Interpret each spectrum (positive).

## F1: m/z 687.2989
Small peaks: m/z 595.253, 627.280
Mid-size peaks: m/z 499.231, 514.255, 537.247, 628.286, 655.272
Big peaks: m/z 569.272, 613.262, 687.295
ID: Tentative composition C37H43N4O9+. Elutes at 9.9 min.
Peaks:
  687.295: precursor
  655.272: C36H39N4O8+ loss of CH4O
  613.262: C34H37N4O7+ loss of C3H6O2
  595.253: C34H35N4O6+ loss of C3H8O3
  537.247: C32H33N4O4+
  514.255: C32H36NO5+
  499.231: C29H31N4O4+

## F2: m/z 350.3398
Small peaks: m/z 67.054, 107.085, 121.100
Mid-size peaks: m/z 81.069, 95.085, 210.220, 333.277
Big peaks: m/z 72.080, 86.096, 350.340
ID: Tentative composition C23H44NO+. Elutes at 9.9 min.
Peaks:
  350.340: precursor
  210.220: C14H28N+
  121.100: C9H13+
  107.085: C8H11+
  95.085: C7H11+
  86.096: C5H12N+
  81.069: C6H9+
  72.080: C4H10N+
  67.054: C5H7+

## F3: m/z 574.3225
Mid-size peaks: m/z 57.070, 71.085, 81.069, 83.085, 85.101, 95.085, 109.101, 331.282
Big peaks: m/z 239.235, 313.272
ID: A weak lead: SQMG 16:0, C25H48O11S, [M+NH4]+. Elutes at 9.9 min.
Peaks:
  331.282: C19H39O4+
  313.272: C19H37O3+
  239.235: C16H31O+
  109.101: C8H13+
  95.085: C7H11+
  85.101: C6H13+
  83.085: C6H11+
  81.069: C6H9+
  71.085: C5H11+
  57.070: C4H9+

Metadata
Listed for the study as a whole: environmental samples, Synechococcus
Acquired on: Q Exactive Plus
Preparation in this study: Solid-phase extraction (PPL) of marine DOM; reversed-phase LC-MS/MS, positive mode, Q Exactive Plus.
Sample: material: algal extract; method: positive mode MS2, Q Exactive Plus
Study: DOM Inter-Laboratory-LCMS-2021-Lab030
Repository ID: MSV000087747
